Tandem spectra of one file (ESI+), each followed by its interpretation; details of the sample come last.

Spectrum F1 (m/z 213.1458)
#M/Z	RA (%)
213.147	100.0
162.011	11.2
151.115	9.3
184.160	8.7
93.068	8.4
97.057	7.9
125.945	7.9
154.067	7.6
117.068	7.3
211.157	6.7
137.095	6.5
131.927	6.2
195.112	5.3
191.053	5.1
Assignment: Composition C10H22NaO3+; not identified further. Another ion of the same compound would help confirm this. RT = 3.1 min

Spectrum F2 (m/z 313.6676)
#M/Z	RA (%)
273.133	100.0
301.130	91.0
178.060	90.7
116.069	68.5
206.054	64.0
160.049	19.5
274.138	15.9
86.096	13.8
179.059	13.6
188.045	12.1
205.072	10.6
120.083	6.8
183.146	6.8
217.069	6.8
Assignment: By mass alone: 86.096 C5H12N+. RT = 3.2 min

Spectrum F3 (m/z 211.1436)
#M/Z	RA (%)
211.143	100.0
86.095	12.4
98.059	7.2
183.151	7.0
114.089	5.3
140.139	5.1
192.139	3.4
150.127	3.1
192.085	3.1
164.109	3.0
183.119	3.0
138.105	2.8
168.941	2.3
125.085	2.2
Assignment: Ion C11H19N2O2+, likely [M+H]+ of C11H18N2O2; structure open. RT = 3.2 min

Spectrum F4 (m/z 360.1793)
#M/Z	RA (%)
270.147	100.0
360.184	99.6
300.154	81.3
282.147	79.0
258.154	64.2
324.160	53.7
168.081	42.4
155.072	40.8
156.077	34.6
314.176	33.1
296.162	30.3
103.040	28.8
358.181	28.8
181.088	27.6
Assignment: Ion C20H26NO5+, likely [M+H]+ of C20H25NO5; structure open. Confidence 0.76. RT = 3.2 min.
Assigned peaks: m/z 324.160 C20H22NO3+ (loss of 2 H2O); m/z 314.176 C19H24NO3+ (loss of CH2O2); m/z 296.162 C19H22NO2+ (loss of CH2O2 + H2O); m/z 282.147 C18H20NO2+ (loss of C2H6O3); m/z 270.147 C17H20NO2+ (loss of C3H6O3); m/z 168.081 C12H10N+; m/z 103.040 C4H7O3+

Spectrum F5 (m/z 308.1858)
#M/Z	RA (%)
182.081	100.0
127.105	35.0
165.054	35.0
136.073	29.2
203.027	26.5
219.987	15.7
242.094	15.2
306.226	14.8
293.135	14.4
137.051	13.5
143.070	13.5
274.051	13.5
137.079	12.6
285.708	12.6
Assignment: Tentatively Tyr-C8:0, CCCCCCCC(=O)NC(Cc1ccc(O)cc1)C(=O)O or a related isomer (C17H25NO4, [M+H]+). RT = 3.3 min

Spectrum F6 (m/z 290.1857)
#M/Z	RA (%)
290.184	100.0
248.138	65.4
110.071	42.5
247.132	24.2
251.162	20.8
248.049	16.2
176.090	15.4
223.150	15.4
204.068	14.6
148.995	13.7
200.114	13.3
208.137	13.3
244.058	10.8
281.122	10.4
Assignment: Ion formula probably C16H24N3O2+. This scan alone may not settle the call. RT = 3.3 min

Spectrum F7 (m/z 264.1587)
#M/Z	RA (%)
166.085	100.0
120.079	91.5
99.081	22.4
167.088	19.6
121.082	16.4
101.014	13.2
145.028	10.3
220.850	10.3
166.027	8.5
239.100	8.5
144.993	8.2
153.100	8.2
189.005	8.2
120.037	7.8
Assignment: Tentatively Phe-C6:0, CCCCCC(=O)NC(Cc1ccccc1)C(=O)O or a related isomer (C15H21NO3, [M+H]+). This scan alone may not settle the call. Confidence 0.54. RT = 3.3 min.
Assigned peaks: m/z 166.085 C9H12NO2+ (loss of C6H10O); m/z 145.028 C9H5O2+; m/z 120.079 C8H10N+; m/z 99.081 C6H11O+
Chance of each structure for C15H21NO3 [M+H]+: Phe-C6:0, CCCCCC(=O)NC(Cc1ccccc1)C(=O)O: 30%; 2-(4-methylpentanoylamino)-3-phenylpropanoic acid, CC(C)CCC(=O)NC(Cc1ccccc1)C(=O)O: 14%; none of these: 56%

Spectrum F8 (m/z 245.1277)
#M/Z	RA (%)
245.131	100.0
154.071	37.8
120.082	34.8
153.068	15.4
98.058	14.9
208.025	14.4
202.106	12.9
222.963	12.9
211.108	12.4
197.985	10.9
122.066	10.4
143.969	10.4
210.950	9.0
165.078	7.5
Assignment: Ion C14H17N2O2+, likely [M+H]+ of C14H16N2O2; structure open. RT = 3.4 min

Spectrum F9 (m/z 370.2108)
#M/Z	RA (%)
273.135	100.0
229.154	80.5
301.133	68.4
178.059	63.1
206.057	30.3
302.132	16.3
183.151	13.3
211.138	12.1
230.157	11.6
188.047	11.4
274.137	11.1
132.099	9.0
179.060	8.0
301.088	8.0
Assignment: Ion formula probably C21H28N3O3+. Another ion of the same compound would help confirm this. Confidence 0.54. RT = 3.4 min.
Assigned peaks: m/z 229.154 C11H21N2O3+; m/z 206.057 C9H8N3O3+; m/z 183.151 C10H19N2O+; m/z 178.059 C8H8N3O2+

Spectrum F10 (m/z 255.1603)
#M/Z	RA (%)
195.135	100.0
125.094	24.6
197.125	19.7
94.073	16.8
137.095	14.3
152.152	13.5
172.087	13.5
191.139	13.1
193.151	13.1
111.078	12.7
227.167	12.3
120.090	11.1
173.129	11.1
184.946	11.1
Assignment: Ion formula probably C14H23O4+. This scan alone may not settle the call. Confidence 0.80. RT = 3.4 min.
Assigned peaks: m/z 195.135 C12H19O2+ (loss of C2H4O2); m/z 137.095 C9H13O+; m/z 125.094 C8H13O+

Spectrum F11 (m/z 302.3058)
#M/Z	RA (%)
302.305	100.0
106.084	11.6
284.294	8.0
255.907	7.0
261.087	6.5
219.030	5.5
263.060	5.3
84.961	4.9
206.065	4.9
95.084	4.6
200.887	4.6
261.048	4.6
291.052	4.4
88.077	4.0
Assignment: Ion formula probably C18H40NO2+. RT = 4.0 min

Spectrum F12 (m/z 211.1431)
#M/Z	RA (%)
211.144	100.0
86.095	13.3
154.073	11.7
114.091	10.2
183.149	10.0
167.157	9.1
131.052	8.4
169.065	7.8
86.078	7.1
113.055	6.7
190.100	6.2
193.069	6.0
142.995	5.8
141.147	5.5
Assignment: Composition C11H19N2O2+; not identified further. This scan alone may not settle the call. RT = 4.1 min

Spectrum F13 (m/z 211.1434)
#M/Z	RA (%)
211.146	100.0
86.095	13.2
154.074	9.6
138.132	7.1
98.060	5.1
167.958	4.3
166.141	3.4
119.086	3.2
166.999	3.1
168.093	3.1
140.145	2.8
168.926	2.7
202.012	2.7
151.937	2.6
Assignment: Ion formula probably C11H19N2O2+. RT = 4.6 min

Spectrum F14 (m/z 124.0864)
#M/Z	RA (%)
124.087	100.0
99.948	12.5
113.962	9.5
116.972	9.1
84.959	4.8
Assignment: Ion formula probably C6H10N3+. This scan alone may not settle the call. RT = 5.0 min

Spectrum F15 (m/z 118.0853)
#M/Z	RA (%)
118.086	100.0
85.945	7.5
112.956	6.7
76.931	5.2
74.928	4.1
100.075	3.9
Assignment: Composition C5H12NO2+; not identified further. This scan alone may not settle the call. RT = 5.3 min

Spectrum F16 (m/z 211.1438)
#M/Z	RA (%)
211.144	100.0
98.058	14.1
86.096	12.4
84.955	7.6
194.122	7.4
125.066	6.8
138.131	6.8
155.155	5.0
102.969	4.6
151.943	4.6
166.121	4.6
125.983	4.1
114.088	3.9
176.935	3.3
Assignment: Ion C11H19N2O2+, likely [M+H]+ of C11H18N2O2; structure open. RT = 5.4 min

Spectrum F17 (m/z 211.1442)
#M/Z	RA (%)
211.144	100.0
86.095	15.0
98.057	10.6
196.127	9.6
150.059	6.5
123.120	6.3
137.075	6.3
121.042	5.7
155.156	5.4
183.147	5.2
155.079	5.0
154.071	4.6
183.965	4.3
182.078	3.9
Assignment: Tentatively Cyclo(proline-leucine), CC(C)CC1NC(=O)C2CCCN2C1=O or a related isomer (C11H18N2O2, [M+H]+). RT = 5.9 min

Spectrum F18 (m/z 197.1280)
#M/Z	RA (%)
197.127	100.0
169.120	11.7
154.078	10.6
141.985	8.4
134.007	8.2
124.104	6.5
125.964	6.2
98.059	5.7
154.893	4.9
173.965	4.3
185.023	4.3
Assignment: Ion formula probably C10H17N2O2+. This scan alone may not settle the call. RT = 6.2 min

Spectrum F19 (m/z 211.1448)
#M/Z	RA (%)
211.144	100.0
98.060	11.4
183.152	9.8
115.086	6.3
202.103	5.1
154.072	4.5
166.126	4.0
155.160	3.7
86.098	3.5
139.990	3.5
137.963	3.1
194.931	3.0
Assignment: Ion C11H19N2O2+, likely [M+H]+ of C11H18N2O2; structure open. RT = 6.5 min

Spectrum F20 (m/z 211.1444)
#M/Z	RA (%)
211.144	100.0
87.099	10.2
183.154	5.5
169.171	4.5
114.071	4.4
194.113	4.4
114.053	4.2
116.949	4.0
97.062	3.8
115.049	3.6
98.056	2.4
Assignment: Ion formula probably C11H19N2O2+. RT = 7.0 min

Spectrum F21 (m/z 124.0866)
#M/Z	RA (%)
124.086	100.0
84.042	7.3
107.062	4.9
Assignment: Composition C6H10N3+; not identified further. This scan alone may not settle the call. RT = 7.3 min

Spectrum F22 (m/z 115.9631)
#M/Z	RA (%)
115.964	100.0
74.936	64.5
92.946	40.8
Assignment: Likely inorganic or metal-containing ion. This scan alone may not settle the call. Confidence 0.78. RT = 7.4 min

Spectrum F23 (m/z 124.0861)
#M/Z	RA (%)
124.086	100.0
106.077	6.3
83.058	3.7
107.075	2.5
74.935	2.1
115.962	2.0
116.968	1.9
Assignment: Composition C6H10N3+; not identified further. This scan alone may not settle the call. RT = 7.8 min

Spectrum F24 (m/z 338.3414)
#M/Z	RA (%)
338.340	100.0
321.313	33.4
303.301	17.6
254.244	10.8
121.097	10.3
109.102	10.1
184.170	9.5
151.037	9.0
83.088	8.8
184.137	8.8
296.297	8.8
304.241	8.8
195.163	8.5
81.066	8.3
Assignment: A weak lead: FA 22:1 amide, C22H43NO, [M+H]+. RT = 7.9 min

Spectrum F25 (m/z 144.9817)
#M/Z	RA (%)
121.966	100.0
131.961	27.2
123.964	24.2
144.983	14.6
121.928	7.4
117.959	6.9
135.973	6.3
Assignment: Likely inorganic or metal-containing ion. Confidence 0.80. RT = 8.1 min

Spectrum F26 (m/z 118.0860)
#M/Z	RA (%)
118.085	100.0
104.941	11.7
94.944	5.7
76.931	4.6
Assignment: Ion formula probably C5H12NO2+. This scan alone may not settle the call. RT = 8.5 min

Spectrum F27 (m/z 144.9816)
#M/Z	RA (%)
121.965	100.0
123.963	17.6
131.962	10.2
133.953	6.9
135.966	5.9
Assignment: Likely inorganic or metal-containing ion. Confidence 0.80. RT = 8.6 min

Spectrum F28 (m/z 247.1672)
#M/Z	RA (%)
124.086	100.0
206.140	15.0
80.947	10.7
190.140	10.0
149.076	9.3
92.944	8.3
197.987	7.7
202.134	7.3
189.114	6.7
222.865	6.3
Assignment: Composition C12H19N6+; not identified further. This scan alone may not settle the call. Confidence 0.97. RT = 8.9 min.
Assigned peaks: m/z 206.140 C10H16N5+ (loss of C2H3N); m/z 189.114 C10H13N4+ (loss of C2H6N2); m/z 124.086 C6H10N3+

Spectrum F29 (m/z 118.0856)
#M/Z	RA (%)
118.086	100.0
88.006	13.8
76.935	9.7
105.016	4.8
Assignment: Ion formula probably C5H12NO2+. RT = 9.0 min

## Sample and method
Organism listed for the study: Escherichia coli
Acquired on: maXis 4G
Preparation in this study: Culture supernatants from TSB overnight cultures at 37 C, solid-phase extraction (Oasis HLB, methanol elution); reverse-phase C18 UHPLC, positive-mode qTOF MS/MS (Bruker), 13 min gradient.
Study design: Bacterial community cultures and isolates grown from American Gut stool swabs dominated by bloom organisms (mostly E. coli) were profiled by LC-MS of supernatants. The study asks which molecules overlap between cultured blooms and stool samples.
Extract: solid-phase extraction, methanol eluate
Medium: tryptic soy broth
Material: culture supernatant
Project: AMG Bloom Attack
Tags: bacteria, cultures, bloom
